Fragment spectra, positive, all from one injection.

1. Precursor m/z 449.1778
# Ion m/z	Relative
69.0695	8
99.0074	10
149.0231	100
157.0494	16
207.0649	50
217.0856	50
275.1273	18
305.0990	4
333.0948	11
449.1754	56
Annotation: Likely formula C21H30O9 ([M+Na]+, ion C21H30NaO9+). Class: Benzene and substituted derivatives. Another ion of the same compound would help confirm this. Retention time: 14.5 min.
Peak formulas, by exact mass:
- 449.1754 C21H30NaO9+ precursor
- 305.0990 C14H18NaO6+
- 275.1273 C16H19O4+
- 217.0856 C13H13O3+
- 207.0649 C11H11O4+
- 157.0494 C7H9O4+
- 149.0231 C8H5O3+
- 99.0074 C4H3O3+
- 69.0695 C5H9+

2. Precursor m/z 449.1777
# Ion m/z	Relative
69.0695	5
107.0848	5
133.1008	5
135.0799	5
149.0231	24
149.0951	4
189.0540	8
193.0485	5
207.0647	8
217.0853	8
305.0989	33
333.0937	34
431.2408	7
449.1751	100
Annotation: Likely formula C21H30O9 ([M+Na]+, ion C21H30NaO9+). Class: Benzene and substituted derivatives. Retention time: 14.8 min.
Peak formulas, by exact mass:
- 449.1751 C21H30NaO9+ precursor
- 333.0937 C15H18NaO7+
- 305.0989 C14H18NaO6+
- 217.0853 C13H13O3+
- 207.0647 C11H11O4+
- 193.0485 C10H9O4+
- 189.0540 C11H9O3+
- 149.0951 C10H13O+
- 149.0231 C8H5O3+
- 135.0799 C9H11O+
- 133.1008 C10H13+
- 107.0848 C8H11+
- 69.0695 C5H9+

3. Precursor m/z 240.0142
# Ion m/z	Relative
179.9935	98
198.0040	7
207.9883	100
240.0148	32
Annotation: Likely methyl 2-(1,3-benzothiazol-2-ylsulfanyl)acetate, COC(=O)CSc1nc2ccccc2s1 (C10H9NO2S2, [M+H]+). Class: Benzothiazoles. Retention time: 14.2 min.
Possible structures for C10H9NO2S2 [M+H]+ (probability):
- 80% methyl 2-(1,3-benzothiazol-2-ylsulfanyl)acetate, COC(=O)CSc1nc2ccccc2s1
- 20% not listed
Peak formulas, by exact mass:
- 240.0148 C10H10NO2S2+ precursor
- 207.9883 C9H6NOS2+ (CH4O lost)
- 198.0040 C8H8NOS2+ (C2H2O lost)
- 179.9935 C8H6NS2+ (*CSc1nc2ccccc2s1)

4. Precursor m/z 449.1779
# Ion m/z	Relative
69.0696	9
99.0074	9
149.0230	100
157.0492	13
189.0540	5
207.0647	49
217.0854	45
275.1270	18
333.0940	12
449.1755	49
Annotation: Likely formula C21H30O9 ([M+Na]+, ion C21H30NaO9+). Another ion of the same compound would help confirm this. Retention time: 14.5 min.
Peak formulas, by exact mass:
- 449.1755 C21H30NaO9+ precursor
- 333.0940 C15H18NaO7+
- 275.1270 C16H19O4+
- 217.0854 C13H13O3+
- 207.0647 C11H11O4+
- 189.0540 C11H9O3+
- 157.0492 C7H9O4+
- 149.0230 C8H5O3+
- 99.0074 C4H3O3+
- 69.0696 C5H9+

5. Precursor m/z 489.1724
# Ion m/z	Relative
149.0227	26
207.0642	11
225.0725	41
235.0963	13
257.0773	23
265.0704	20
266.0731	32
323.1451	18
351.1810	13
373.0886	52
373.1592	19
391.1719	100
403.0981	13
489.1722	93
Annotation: Likely formula C23H30O10 ([M+Na]+, ion C23H30NaO10+). Retention time: 14.3 min.
Peak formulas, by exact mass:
- 489.1722 C23H30NaO10+ precursor
- 403.0981 C18H20NaO9+ (C5H10O lost)
- 391.1719 C19H28NaO7+ (C4H2O3 lost)
- 373.0886 C17H18NaO8+
- 323.1451 C15H24NaO6+
- 265.0704 C13H13O6+
- 257.0773 C13H14NaO4+
- 235.0963 C13H15O4+
- 225.0725 C9H14NaO5+
- 207.0642 C11H11O4+
- 149.0227 C8H5O3+

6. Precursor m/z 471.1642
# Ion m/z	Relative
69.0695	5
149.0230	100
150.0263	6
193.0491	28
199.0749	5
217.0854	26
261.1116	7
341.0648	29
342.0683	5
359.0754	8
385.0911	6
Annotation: Best ion formula, uncertain: C25H27O9+. Possibly formed in the source. Retention time: 14.9 min.
Peak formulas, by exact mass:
- 385.0911 C20H17O8+ (C5H10O lost)
- 359.0754 C18H15O8+
- 341.0648 C18H13O7+
- 261.1116 C15H17O4+
- 217.0854 C13H13O3+
- 199.0749 C13H11O2+
- 193.0491 C10H9O4+
- 149.0230 C8H5O3+
- 69.0695 C5H9+

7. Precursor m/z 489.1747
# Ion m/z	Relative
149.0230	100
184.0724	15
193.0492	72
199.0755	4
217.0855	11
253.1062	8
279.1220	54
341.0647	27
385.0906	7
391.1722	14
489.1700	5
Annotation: Likely formula C25H28O10 ([M+H]+, ion C25H29O10+). Class: Benzene and substituted derivatives. Retention time: 14.5 min.
Peak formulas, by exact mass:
- 489.1700 C25H29O10+ precursor
- 385.0906 C20H17O8+
- 341.0647 C18H13O7+
- 279.1220 C15H19O5+
- 253.1062 C13H17O5+
- 217.0855 C13H13O3+
- 199.0755 C13H11O2+
- 193.0492 C10H9O4+
- 184.0724 C9H12O4+•
- 149.0230 C8H5O3+

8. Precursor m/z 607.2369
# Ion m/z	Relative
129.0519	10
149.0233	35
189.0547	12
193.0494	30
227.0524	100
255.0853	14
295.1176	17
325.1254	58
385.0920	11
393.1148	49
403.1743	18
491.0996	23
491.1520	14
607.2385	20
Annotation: Best ion formula, uncertain: C28H40NaO13+. A better scan would help confirm this. Retention time: 14.1 min.
Peak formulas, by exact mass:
- 607.2385 C28H40NaO13+ precursor
- 491.1520 C22H28NaO11+
- 403.1743 C22H27O7+
- 393.1148 C17H22NaO9+
- 325.1254 C14H22NaO7+
- 295.1176 C15H19O6+
- 255.0853 C12H15O6+
- 227.0524 C8H12NaO6+
- 193.0494 C10H9O4+
- 189.0547 C11H9O3+
- 149.0233 C8H5O3+
- 129.0519 C4H10NaO3+

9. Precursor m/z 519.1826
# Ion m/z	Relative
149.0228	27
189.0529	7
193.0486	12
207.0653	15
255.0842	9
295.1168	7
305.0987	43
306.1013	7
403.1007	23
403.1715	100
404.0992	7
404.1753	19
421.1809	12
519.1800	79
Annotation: Likely formula C24H32O11 ([M+Na]+, ion C24H32NaO11+). A better scan would help confirm this. Retention time: 14.3 min.
Peak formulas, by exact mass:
- 519.1800 C24H32NaO11+ precursor
- 421.1809 C20H30NaO8+ (C4H2O3 lost)
- 403.1715 C20H28NaO7+
- 305.0987 C14H18NaO6+
- 295.1168 C15H19O6+
- 255.0842 C10H16NaO6+
- 207.0653 C11H11O4+
- 193.0486 C10H9O4+
- 149.0228 C8H5O3+

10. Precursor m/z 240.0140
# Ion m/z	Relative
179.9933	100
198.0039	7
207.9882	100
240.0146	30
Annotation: Likely methyl 2-(1,3-benzothiazol-2-ylsulfanyl)acetate, COC(=O)CSc1nc2ccccc2s1 (C10H9NO2S2, [M+H]+). Class: Benzothiazoles. Retention time: 14.4 min.
Possible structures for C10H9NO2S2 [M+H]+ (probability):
- 80% methyl 2-(1,3-benzothiazol-2-ylsulfanyl)acetate, COC(=O)CSc1nc2ccccc2s1
- 20% not listed
Peak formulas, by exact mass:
- 240.0146 C10H10NO2S2+ precursor
- 207.9882 C9H6NOS2+ (CH4O lost)
- 198.0039 C8H8NOS2+ (C2H2O lost)
- 179.9933 C8H6NS2+ (*CSc1nc2ccccc2s1)

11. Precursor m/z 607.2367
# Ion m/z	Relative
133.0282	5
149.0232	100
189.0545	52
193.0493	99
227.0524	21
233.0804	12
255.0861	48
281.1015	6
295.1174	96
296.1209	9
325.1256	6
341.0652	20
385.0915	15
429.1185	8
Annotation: Best ion formula, uncertain: C28H40NaO13+. A better scan would help confirm this. Retention time: 14.2 min.
Peak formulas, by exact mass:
- 325.1256 C14H22NaO7+
- 295.1174 C15H19O6+
- 281.1015 C14H17O6+
- 255.0861 C12H15O6+
- 233.0804 C13H13O4+
- 227.0524 C8H12NaO6+
- 193.0493 C10H9O4+
- 189.0545 C11H9O3+
- 149.0232 C8H5O3+
- 133.0282 C8H5O2+

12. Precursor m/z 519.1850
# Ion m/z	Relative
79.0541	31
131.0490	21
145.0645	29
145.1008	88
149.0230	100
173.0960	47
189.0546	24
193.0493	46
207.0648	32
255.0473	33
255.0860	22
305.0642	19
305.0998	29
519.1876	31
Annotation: Best ion formula, uncertain: C26H31O11+. Retention time: 14.0 min.
Peak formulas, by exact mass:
- 519.1876 C26H31O11+ precursor
- 305.0642 C15H13O7+
- 255.0860 C12H15O6+
- 207.0648 C11H11O4+
- 193.0493 C10H9O4+
- 189.0546 C11H9O3+
- 173.0960 C12H13O+
- 149.0230 C8H5O3+
- 145.1008 C11H13+
- 145.0645 C10H9O+
- 131.0490 C9H7O+
- 79.0541 C6H7+

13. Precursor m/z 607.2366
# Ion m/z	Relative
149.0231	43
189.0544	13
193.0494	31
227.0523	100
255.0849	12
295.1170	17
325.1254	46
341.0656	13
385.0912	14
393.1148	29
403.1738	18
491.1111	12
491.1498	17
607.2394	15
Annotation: Best ion formula, uncertain: C28H40NaO13+. A better scan would help confirm this. Retention time: 14.1 min.
Peak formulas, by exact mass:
- 607.2394 C28H40NaO13+ precursor
- 491.1498 C22H28NaO11+
- 403.1738 C22H27O7+
- 393.1148 C17H22NaO9+
- 325.1254 C14H22NaO7+
- 295.1170 C15H19O6+
- 255.0849 C12H15O6+
- 227.0523 C8H12NaO6+
- 193.0494 C10H9O4+
- 189.0544 C11H9O3+
- 149.0231 C8H5O3+

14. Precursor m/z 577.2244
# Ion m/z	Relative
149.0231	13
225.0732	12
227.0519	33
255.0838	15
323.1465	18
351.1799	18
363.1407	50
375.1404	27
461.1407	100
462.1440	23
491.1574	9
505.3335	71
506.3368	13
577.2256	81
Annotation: Likely formula C27H38O12 ([M+Na]+, ion C27H38NaO12+). Retention time: 14.5 min.
Peak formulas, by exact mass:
- 577.2256 C27H38NaO12+ precursor
- 461.1407 C21H26NaO10+
- 375.1404 C18H24NaO7+
- 363.1407 C17H24NaO7+
- 351.1799 C19H27O6+
- 323.1465 C15H24NaO6+
- 255.0838 C10H16NaO6+
- 227.0519 C8H12NaO6+
- 225.0732 C9H14NaO5+
- 149.0231 C8H5O3+

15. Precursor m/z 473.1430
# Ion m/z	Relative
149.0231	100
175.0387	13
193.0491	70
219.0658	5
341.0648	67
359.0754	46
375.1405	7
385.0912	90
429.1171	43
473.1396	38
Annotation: [M+H]+ of C24H24O10; a weak lead is O=C1OCCOCCOC(=O)c2cccc(c2)C(=O)OCCOCCOC(=O)c2cccc1c2 or something close to it. Class: Carboxylic acids and derivatives. Retention time: 14.7 min.
Possible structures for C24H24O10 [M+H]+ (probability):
- 30% O=C1OCCOCCOC(=O)c2ccc(cc2)C(=O)OCCOCCOC(=O)c2ccc1cc2
- 10% O=C1OCCOCCOC(=O)c2cccc(c2)C(=O)OCCOCCOC(=O)c2cccc1c2
- 5% O=C1OCCOCCOC(=O)c2ccccc2C(=O)OCCOCCOC(=O)c2ccccc21
- 55% not listed
Peak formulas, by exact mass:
- 473.1396 C24H25O10+ precursor
- 429.1171 C22H21O9+ (C2H4O lost)
- 385.0912 C20H17O8+ (C4H8O2 lost)
- 359.0754 C18H15O8+
- 341.0648 C18H13O7+
- 193.0491 C10H9O4+
- 175.0387 C10H7O3+
- 149.0231 C8H5O3+

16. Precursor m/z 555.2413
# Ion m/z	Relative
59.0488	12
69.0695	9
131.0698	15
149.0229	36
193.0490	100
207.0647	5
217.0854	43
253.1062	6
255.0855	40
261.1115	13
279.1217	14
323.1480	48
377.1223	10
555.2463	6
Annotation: Best ion formula, uncertain: C27H39O12+. Retention time: 14.4 min.
Peak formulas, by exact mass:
- 555.2463 C27H39O12+ precursor
- 377.1223 C19H21O8+
- 323.1480 C17H23O6+
- 279.1217 C15H19O5+
- 261.1115 C15H17O4+
- 255.0855 C12H15O6+
- 253.1062 C13H17O5+
- 217.0854 C13H13O3+
- 207.0647 C11H11O4+
- 193.0490 C10H9O4+
- 149.0229 C8H5O3+
- 131.0698 C6H11O3+
- 69.0695 C5H9+
- 59.0488 C3H7O+

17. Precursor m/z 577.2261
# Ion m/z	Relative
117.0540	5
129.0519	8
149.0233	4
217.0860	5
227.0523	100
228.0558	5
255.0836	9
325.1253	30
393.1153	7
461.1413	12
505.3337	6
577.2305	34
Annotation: Likely formula C27H38O12 ([M+Na]+, ion C27H38NaO12+). Retention time: 14.7 min.
Peak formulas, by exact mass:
- 577.2305 C27H38NaO12+ precursor
- 461.1413 C21H26NaO10+
- 393.1153 C17H22NaO9+
- 325.1253 C14H22NaO7+
- 255.0836 C10H16NaO6+
- 227.0523 C8H12NaO6+
- 217.0860 C13H13O3+
- 149.0233 C8H5O3+
- 129.0519 C4H10NaO3+
- 117.0540 C5H9O3+

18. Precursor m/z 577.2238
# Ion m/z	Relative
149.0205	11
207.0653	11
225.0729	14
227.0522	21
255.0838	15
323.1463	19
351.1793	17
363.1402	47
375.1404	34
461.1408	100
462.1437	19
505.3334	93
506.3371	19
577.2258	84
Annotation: Likely formula C27H38O12 ([M+Na]+, ion C27H38NaO12+). Retention time: 14.5 min.
Peak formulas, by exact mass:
- 577.2258 C27H38NaO12+ precursor
- 461.1408 C21H26NaO10+
- 375.1404 C18H24NaO7+
- 363.1402 C17H24NaO7+
- 351.1793 C19H27O6+
- 323.1463 C15H24NaO6+
- 255.0838 C10H16NaO6+
- 227.0522 C8H12NaO6+
- 225.0729 C9H14NaO5+
- 207.0653 C11H11O4+
- 149.0205 C6H6NaO3+

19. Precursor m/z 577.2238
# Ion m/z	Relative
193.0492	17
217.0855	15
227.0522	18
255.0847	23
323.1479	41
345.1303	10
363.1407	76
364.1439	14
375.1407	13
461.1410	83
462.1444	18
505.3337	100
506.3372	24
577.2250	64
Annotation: Likely formula C27H38O12 ([M+Na]+, ion C27H38NaO12+). Retention time: 14.4 min.
Peak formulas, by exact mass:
- 577.2250 C27H38NaO12+ precursor
- 461.1410 C21H26NaO10+
- 375.1407 C18H24NaO7+
- 363.1407 C17H24NaO7+
- 345.1303 C17H22NaO6+
- 323.1479 C17H23O6+
- 255.0847 C12H15O6+
- 227.0522 C8H12NaO6+
- 217.0855 C13H13O3+
- 193.0492 C10H9O4+

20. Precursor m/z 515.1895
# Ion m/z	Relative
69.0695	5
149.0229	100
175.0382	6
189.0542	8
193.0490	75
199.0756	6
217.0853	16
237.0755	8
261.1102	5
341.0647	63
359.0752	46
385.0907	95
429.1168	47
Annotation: Best ion formula, uncertain: C27H31O10+. Retention time: 14.6 min.
Peak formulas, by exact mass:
- 429.1168 C22H21O9+ (C5H10O lost)
- 385.0907 C20H17O8+
- 359.0752 C18H15O8+
- 341.0647 C18H13O7+
- 237.0755 C12H13O5+
- 217.0853 C13H13O3+
- 199.0756 C13H11O2+
- 193.0490 C10H9O4+
- 189.0542 C11H9O3+
- 175.0382 C10H7O3+
- 149.0229 C8H5O3+
- 69.0695 C5H9+

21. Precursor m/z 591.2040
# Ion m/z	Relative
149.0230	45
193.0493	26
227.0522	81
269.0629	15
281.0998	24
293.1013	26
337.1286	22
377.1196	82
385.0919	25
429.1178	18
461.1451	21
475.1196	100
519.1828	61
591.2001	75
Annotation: Best ion formula, uncertain: C27H36NaO13+. A better scan would help confirm this. Retention time: 14.5 min.
Peak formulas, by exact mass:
- 591.2001 C27H36NaO13+ precursor
- 475.1196 C21H24NaO11+
- 377.1196 C17H22NaO8+
- 293.1013 C15H17O6+
- 281.0998 C12H18NaO6+
- 269.0629 C10H14NaO7+
- 227.0522 C8H12NaO6+
- 193.0493 C10H9O4+
- 149.0230 C8H5O3+

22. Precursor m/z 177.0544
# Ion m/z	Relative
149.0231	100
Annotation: [M+H-H2O]+ of C10H10O4; best candidate, uncertain: Monoethyl phthalate, CCOC(=O)c1ccccc1C(=O)O. Retention time: 14.0 min.
Possible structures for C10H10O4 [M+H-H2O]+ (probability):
- 63% Monoethyl phthalate, CCOC(=O)c1ccccc1C(=O)O
- 37% not listed
Peak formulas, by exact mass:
- 149.0231 C8H5O3+ (C2H4 lost)

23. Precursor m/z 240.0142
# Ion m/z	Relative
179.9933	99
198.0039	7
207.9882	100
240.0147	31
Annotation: Likely methyl 2-(1,3-benzothiazol-2-ylsulfanyl)acetate, COC(=O)CSc1nc2ccccc2s1 (C10H9NO2S2, [M+H]+). Class: Benzothiazoles. Retention time: 14.2 min.
Possible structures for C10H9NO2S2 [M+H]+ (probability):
- 80% methyl 2-(1,3-benzothiazol-2-ylsulfanyl)acetate, COC(=O)CSc1nc2ccccc2s1
- 20% not listed
Peak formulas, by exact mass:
- 240.0147 C10H10NO2S2+ precursor
- 207.9882 C9H6NOS2+ (CH4O lost)
- 198.0039 C8H8NOS2+ (C2H2O lost)
- 179.9933 C8H6NS2+ (*CSc1nc2ccccc2s1)

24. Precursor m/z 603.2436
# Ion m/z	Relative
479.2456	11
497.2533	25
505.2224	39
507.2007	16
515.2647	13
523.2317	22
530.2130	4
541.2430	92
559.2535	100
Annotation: Ranked ion formulas (unconfirmed): C32H35N4O8+ (score 0.22, explains 94%); C26H44NaO12S+ (score 0.13, explains 97%). Neutral losses: CO2 to 559.2535. Retention time: 14.7 min.

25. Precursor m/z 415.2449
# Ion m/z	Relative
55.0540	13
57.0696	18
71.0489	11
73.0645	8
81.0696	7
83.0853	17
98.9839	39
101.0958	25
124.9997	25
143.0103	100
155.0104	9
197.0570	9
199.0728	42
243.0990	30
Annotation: Likely formula C18H39O8P ([M+H]+, ion C18H40O8P+). Class: Organic phosphoric acids and derivatives. Retention time: 14.9 min.
Possible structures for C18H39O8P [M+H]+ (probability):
- 30% bis(2-butoxyethyl) 2-(3-hydroxybutoxy)ethyl phosphate, CCCCOCCOP(=O)(OCCOCCCC)OCCOCCC(C)O
- 6% bis(2-butoxyethyl) 2-(2-hydroxybutoxy)ethyl phosphate, CCCCOCCOP(=O)(OCCOCCCC)OCCOCC(O)CC (in silico)
- 5% bis(2-butoxyethyl) 2-(4-hydroxybutoxy)ethyl phosphate, CCCCOCCOP(=O)(OCCOCCCC)OCCOCCCCO
- 5% bis(2-butoxyethyl) 2-(1-hydroxybutoxy)ethyl phosphate, CCCCOCCOP(=O)(OCCOCCCC)OCCOC(O)CCC
- 54% not listed
Peak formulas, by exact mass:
- 243.0990 C8H20O6P+
- 199.0728 C6H16O5P+
- 197.0570 C6H14O5P+
- 155.0104 C3H8O5P+
- 143.0103 C2H8O5P+
- 124.9997 C2H6O4P+
- 101.0958 C6H13O+
- 98.9839 H4O4P+
- 83.0853 C6H11+
- 81.0696 C6H9+
- 73.0645 C4H9O+
- 71.0489 C4H7O+
- 57.0696 C4H9+
- 55.0540 C4H7+

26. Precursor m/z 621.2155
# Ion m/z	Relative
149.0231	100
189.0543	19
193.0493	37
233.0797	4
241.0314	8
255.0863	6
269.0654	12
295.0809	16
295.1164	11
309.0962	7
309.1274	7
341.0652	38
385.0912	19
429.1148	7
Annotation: Best ion formula, uncertain: C30H37O14+. Retention time: 14.3 min.
Peak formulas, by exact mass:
- 385.0912 C20H17O8+
- 341.0652 C18H13O7+
- 309.1274 C23H17O+
- 309.0962 C15H17O7+
- 295.1164 C15H19O6+
- 295.0809 C14H15O7+
- 269.0654 C12H13O7+
- 255.0863 C12H15O6+
- 233.0797 C13H13O4+
- 193.0493 C10H9O4+
- 189.0543 C11H9O3+
- 149.0231 C8H5O3+

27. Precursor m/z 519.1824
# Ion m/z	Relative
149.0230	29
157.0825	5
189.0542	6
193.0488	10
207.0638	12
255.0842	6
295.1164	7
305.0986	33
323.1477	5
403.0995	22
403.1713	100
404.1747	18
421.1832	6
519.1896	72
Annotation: Likely formula C24H32O11 ([M+Na]+, ion C24H32NaO11+). A better scan would help confirm this. Retention time: 14.4 min.
Peak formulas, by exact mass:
- 403.1713 C20H28NaO7+
- 403.0995 C18H20NaO9+
- 323.1477 C17H23O6+
- 305.0986 C14H18NaO6+
- 295.1164 C15H19O6+
- 255.0842 C10H16NaO6+
- 207.0638 C11H11O4+
- 193.0488 C10H9O4+
- 189.0542 C11H9O3+
- 157.0825 C6H14NaO3+
- 149.0230 C8H5O3+

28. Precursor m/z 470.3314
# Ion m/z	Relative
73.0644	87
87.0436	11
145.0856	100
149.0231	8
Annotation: Likely formula C22H44O9 ([M+NH4]+, ion C22H48NO9+). Retention time: 14.1 min.
Peak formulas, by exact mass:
- 149.0231 C8H5O3+
- 145.0856 C7H13O3+
- 87.0436 C4H7O2+
- 73.0644 C4H9O+

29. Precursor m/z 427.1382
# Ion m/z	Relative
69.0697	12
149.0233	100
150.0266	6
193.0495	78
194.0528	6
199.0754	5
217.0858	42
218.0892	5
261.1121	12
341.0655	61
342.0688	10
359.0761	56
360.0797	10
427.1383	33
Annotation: Likely formula C23H22O8 ([M+H]+, ion C23H23O8+). Retention time: 14.8 min.
Peak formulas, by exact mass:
- 427.1383 C23H23O8+ precursor
- 359.0761 C18H15O8+ (C5H8 lost)
- 341.0655 C18H13O7+ (C5H10O lost)
- 261.1121 C15H17O4+
- 217.0858 C13H13O3+
- 199.0754 C13H11O2+
- 193.0495 C10H9O4+
- 149.0233 C8H5O3+
- 69.0697 C5H9+

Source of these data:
Source given for the study: environmental samples
MS platform: Q Exactive
Study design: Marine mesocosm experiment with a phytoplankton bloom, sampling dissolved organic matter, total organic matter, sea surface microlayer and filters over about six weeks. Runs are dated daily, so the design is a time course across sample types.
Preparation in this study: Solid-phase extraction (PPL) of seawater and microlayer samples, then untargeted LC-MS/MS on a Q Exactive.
Sample: material: dissolved organic matter; setting: seaspray mesocosm; extract: solid-phase extraction (PPL)
Dataset: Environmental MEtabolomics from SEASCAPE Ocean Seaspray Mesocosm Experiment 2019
